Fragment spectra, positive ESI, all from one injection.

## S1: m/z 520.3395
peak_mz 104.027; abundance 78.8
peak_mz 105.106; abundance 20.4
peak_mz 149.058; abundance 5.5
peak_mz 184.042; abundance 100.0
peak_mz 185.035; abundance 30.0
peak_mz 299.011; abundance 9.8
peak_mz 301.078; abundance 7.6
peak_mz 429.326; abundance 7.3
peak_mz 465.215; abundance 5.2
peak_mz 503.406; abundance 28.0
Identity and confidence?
Ion formula C26H51NO7P+; adduct and structure open. A better scan would help confirm this. Retention 1720 s.

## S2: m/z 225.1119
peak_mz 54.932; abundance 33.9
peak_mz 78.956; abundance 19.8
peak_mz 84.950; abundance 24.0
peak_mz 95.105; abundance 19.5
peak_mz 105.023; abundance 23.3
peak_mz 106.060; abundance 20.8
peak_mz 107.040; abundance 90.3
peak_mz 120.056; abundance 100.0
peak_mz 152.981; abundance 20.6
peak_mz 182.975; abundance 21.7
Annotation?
Ion formula C12H17O4+; adduct and structure open. A better scan would help confirm this. Much of the strong signal is not assigned to this ion. Retention 1720 s.

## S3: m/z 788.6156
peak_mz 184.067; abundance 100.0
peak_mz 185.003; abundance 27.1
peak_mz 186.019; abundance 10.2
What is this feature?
Ion formula C44H87NO8P+; adduct and structure open. Much of the strong signal is not assigned to this ion. Retention 1720 s.

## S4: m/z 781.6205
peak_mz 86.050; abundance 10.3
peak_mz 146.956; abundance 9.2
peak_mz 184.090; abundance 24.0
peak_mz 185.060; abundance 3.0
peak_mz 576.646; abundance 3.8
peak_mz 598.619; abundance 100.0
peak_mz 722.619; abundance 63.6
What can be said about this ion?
Ion formula probably C43H87N2NaO6P+. A better scan would help confirm this. Retention 1720 s.

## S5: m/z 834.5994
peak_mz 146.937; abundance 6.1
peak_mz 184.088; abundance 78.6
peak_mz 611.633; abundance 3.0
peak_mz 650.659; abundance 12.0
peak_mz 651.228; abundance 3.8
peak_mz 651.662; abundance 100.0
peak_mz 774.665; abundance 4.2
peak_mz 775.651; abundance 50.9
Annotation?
Ion formula probably C48H85NO8P+. A better scan would help confirm this. Retention 1720 s.

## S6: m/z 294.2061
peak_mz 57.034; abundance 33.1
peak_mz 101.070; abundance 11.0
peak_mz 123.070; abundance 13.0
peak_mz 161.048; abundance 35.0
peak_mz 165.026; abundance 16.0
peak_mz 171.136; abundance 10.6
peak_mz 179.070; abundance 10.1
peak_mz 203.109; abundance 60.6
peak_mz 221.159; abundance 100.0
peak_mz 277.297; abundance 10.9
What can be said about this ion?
Ion formula probably C17H28NO3+. Much of the strong signal is not assigned to this ion. Retention 1720 s.

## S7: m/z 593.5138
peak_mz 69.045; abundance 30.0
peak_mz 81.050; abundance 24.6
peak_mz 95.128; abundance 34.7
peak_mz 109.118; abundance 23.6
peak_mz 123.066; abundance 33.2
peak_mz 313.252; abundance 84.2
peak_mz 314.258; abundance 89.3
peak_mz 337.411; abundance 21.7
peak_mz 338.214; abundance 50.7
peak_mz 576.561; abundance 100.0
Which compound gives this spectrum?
Ion formula probably C37H69O5+. This ion alone may not settle the call. Much of the strong signal is not assigned to this ion. Retention 1721 s.

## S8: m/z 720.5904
peak_mz 146.972; abundance 8.0
peak_mz 184.032; abundance 52.3
peak_mz 185.115; abundance 16.7
peak_mz 185.824; abundance 3.0
peak_mz 186.128; abundance 5.4; ann C13H16N+
peak_mz 576.635; abundance 3.2
peak_mz 598.573; abundance 100.0; ann C37H76NO4+ loss of C3H7O3P
Best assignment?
Ion formula probably C40H83NO7P+. Likely class: Glycerophospholipids. A better scan would help confirm this. Retention 1721 s.

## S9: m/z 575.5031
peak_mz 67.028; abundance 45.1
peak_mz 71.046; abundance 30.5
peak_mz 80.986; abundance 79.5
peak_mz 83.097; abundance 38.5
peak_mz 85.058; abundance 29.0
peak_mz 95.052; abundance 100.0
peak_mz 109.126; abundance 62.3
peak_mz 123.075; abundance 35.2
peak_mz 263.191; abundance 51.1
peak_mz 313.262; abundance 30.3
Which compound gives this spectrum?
Ion formula C37H67O4+; adduct and structure open. A better scan would help confirm this. Retention 1721 s.

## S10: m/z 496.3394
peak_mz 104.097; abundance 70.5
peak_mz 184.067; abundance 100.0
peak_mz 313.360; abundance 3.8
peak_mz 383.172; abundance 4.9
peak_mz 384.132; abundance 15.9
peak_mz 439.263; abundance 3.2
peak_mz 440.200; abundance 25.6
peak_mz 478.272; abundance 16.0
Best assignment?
Ion formula probably C24H51NO7P+. Much of the strong signal is not assigned to this ion. Retention 1721 s.

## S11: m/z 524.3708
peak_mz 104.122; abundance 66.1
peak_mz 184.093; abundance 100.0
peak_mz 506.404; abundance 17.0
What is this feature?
Ion formula C26H55NO7P+; adduct and structure open. A better scan would help confirm this. Retention 1722 s.

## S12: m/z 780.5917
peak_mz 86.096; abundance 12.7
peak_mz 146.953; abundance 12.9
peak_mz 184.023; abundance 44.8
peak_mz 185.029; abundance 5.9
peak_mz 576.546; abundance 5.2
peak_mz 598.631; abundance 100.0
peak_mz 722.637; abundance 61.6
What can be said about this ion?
Ion formula probably C45H83NO7P+. A better scan would help confirm this. Retention 1722 s.

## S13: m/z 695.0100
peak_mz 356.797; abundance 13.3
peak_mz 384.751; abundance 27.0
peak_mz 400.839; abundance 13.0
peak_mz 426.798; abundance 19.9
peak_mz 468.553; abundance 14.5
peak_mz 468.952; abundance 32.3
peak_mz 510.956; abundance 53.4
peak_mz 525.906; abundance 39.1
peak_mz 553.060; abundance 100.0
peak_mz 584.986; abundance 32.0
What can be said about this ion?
Reads as inorganic or metal-containing ion. Retention 1722 s.

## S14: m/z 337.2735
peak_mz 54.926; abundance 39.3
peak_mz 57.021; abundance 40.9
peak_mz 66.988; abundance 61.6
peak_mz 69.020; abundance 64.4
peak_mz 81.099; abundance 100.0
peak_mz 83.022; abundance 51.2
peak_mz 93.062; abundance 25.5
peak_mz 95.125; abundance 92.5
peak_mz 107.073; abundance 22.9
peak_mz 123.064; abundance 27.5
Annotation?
Ion formula probably C21H37O3+. A better scan would help confirm this. Much of the strong signal is not assigned to this ion. Retention 1722 s.

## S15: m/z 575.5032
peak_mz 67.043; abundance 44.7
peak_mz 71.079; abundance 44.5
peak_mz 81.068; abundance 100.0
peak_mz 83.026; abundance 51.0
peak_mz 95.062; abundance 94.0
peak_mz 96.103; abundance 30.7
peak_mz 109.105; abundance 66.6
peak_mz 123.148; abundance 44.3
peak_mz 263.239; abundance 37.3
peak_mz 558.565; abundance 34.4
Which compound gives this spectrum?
Ion formula probably C37H67O4+. Much of the strong signal is not assigned to this ion. Retention 1722 s.

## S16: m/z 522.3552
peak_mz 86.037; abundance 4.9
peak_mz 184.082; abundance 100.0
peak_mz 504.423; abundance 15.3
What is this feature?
Ion formula C26H53NO7P+; adduct and structure open. A better scan would help confirm this. Retention 1723 s.

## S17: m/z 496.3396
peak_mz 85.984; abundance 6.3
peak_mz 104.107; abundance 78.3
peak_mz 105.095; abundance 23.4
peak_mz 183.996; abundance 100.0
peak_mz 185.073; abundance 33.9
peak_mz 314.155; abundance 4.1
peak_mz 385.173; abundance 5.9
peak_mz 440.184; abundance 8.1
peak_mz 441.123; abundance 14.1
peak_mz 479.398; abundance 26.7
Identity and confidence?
Ion formula probably C24H51NO7P+. Retention 1723 s.

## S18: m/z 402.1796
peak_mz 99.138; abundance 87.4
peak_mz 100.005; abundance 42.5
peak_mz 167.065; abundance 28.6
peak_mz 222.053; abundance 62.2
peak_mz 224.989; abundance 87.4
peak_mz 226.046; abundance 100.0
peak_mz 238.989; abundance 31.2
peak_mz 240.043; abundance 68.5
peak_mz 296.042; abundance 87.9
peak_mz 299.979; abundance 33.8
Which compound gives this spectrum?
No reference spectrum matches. Formula: undetermined. Retention 1723 s.

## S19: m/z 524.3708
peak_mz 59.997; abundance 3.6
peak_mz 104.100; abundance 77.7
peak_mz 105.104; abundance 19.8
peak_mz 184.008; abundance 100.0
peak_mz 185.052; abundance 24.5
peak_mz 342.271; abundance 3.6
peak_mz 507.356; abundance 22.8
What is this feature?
Ion formula C26H55NO7P+; adduct and structure open. A better scan would help confirm this. Retention 1723 s.

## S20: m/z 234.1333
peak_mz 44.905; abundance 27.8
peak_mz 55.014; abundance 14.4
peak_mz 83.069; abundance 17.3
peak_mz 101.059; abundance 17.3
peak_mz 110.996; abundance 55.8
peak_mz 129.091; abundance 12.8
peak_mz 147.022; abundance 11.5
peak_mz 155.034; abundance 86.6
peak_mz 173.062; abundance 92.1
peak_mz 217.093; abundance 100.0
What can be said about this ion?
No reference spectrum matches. Formula: undetermined. Retention 1723 s.

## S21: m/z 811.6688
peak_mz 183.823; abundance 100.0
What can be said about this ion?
Ion formula probably C47H92N2O6P+. This ion alone may not settle the call. Much of the strong signal is not assigned to this ion. Retention 1724 s.

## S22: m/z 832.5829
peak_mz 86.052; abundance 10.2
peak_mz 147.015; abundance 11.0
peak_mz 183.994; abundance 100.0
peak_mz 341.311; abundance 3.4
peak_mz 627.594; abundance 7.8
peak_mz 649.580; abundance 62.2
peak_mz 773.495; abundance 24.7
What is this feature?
Ion C48H83NO8P+, likely [M+H]+ of C48H82NO8P; structure open. Likely class: Glycerophospholipids. A better scan would help confirm this. Retention 1724 s.

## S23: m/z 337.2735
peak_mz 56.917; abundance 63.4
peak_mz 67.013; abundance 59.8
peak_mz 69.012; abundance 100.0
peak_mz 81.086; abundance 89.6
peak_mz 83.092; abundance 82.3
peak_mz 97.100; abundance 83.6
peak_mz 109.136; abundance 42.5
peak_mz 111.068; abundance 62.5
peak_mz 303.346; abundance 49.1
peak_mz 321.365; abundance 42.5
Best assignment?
Ion formula probably C21H37O3+. Much of the strong signal is not assigned to this ion. Retention 1724 s.

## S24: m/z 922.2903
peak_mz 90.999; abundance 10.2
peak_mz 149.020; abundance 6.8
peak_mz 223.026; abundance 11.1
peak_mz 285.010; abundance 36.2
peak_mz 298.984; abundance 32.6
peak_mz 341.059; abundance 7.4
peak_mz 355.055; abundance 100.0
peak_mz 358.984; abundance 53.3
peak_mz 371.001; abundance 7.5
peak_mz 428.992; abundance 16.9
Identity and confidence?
Reads as siloxane background ion. A better scan would help confirm this. Retention 1724 s.

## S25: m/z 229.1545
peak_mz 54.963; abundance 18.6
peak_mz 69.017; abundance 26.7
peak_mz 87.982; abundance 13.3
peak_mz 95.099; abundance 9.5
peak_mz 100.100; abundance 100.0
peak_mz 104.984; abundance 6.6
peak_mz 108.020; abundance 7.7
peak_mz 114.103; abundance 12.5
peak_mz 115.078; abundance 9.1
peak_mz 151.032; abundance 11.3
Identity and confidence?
Ion formula probably C11H21N2O3+. A better scan would help confirm this. Retention 1724 s.

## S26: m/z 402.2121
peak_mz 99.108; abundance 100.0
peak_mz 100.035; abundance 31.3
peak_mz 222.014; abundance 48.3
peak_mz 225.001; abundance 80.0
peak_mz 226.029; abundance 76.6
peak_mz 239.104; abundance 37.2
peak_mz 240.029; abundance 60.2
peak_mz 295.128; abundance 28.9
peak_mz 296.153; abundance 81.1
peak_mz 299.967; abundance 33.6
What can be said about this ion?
Reads as siloxane background ion. A better scan would help confirm this. Retention 1724 s.

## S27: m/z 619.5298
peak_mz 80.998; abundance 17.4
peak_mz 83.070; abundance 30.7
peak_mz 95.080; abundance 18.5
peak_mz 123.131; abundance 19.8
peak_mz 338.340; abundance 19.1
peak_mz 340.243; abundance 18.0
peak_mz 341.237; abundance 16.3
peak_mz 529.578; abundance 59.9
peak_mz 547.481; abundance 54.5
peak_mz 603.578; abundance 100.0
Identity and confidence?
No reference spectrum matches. Formula: undetermined. Retention 1725 s.

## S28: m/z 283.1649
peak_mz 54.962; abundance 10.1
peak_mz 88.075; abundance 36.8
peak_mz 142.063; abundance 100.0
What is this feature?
Ion formula probably C14H23N2O4+. A better scan would help confirm this. Retention 1725 s.

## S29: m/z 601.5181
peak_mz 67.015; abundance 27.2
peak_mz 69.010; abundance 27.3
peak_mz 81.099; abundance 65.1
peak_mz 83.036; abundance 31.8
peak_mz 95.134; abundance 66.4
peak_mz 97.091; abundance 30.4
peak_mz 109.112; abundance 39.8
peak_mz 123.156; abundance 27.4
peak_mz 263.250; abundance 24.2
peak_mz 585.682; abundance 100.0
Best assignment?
Ion formula C39H69O4+; adduct and structure open. A better scan would help confirm this. Much of the strong signal is not assigned to this ion. Retention 1726 s.

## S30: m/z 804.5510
peak_mz 146.958; abundance 18.1
peak_mz 184.080; abundance 36.0
peak_mz 185.236; abundance 6.8
peak_mz 313.217; abundance 3.7
peak_mz 600.541; abundance 15.8
peak_mz 608.490; abundance 5.8
peak_mz 621.442; abundance 6.7
peak_mz 622.517; abundance 100.0
peak_mz 745.544; abundance 3.0
peak_mz 746.520; abundance 36.8; ann C44H75O7P+•
Annotation?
Ion formula probably C46H79NO8P+. A better scan would help confirm this. Retention 1726 s.

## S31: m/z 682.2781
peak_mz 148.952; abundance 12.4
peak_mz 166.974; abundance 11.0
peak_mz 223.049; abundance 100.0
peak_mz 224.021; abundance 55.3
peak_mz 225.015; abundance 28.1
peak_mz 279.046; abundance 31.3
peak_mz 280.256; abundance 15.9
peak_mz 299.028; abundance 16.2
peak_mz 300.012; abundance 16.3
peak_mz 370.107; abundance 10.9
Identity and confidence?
Reads as siloxane background ion. A better scan would help confirm this. Retention 1727 s.

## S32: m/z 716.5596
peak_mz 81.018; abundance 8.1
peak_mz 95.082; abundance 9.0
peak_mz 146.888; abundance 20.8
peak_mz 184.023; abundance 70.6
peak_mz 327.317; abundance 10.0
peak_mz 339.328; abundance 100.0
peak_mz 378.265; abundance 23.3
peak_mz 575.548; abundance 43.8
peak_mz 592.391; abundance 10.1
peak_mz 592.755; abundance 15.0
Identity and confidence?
Ion formula probably C40H79NO7P+. A better scan would help confirm this. Retention 1727 s.

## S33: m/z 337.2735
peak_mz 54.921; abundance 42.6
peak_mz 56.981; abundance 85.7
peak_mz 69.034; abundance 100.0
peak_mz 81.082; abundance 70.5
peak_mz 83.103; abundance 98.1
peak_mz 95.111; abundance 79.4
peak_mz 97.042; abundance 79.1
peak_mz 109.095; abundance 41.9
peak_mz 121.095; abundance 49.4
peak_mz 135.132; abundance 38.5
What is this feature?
Ion formula probably C21H37O3+. Much of the strong signal is not assigned to this ion. Retention 1727 s.

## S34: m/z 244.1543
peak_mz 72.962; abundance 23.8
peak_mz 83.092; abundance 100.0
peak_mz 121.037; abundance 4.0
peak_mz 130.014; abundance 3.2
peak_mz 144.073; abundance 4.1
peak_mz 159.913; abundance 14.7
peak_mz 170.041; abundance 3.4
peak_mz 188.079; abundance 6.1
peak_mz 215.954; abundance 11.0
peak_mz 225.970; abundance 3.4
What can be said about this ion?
Ion formula probably C12H22NO4+. Much of the strong signal is not assigned to this ion. Retention 1727 s.

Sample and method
Sample origin: Homo sapiens
Instrument: Orbitrap Eclipse
Sample: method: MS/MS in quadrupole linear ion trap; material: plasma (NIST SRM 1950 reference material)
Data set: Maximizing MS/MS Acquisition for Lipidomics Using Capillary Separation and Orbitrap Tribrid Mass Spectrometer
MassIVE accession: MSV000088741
